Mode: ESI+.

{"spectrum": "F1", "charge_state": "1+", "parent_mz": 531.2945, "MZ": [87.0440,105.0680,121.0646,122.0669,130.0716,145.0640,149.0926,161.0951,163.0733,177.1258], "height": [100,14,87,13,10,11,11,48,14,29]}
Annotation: Best ion formula, uncertain: C30H43O8+. Retention time: 5.4 min.
Ranked candidates for C30H42O8 [M+H]+: Cc1cc(CCC(=O)OCCOCCOCCOC(=O)CCc2cc(C)c(O)c(C(C)(C)C)c2)ccc1O, p=0.38; none of these, p=0.62

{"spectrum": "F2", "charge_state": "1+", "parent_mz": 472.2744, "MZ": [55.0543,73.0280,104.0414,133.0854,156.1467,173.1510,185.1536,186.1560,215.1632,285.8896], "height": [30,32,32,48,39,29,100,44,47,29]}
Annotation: Fragments with one fitting formula: 73.0280 C3H5O2+, 55.0543 C4H7+. Retention time: 3.8 min.

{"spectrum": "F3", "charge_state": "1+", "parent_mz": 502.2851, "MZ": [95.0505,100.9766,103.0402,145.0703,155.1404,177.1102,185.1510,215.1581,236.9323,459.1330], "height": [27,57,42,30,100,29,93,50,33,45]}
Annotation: Not annotated. Retention time: 3.9 min.

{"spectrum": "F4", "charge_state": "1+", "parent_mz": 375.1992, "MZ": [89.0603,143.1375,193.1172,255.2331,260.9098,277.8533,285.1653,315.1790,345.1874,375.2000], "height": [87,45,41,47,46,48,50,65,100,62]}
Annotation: Neutral losses: CH2O to 345.1874, C2H4O2 to 315.1790. Best ion formula, uncertain: C16H32NaO8+. This scan alone may not settle the call. Retention time: 4.1 min.

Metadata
Organism: Tunicata
Acquired on: 6545 Q-TOF LC/MS
Preparation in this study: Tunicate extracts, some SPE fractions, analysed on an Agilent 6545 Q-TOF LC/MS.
Method: Agilent 6545 Q-TOF LC/MS
Material: tunicate
Project: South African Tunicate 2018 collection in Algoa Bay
